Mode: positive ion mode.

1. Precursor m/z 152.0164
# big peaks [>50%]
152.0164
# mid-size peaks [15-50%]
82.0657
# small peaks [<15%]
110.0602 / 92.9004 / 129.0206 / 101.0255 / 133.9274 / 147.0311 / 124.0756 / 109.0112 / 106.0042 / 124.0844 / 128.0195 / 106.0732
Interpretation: Mass differences fit HNCO to 109.0112. tR 3.5 min.

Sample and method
Source given for the study: environmental samples
Acquired on: Q Exactive
Preparation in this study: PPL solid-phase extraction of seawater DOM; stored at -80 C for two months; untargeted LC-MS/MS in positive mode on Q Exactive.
Setting: CTD cast seawater
Material: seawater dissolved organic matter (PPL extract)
Method: LC-MS/MS positive mode, Q Exactive
Project: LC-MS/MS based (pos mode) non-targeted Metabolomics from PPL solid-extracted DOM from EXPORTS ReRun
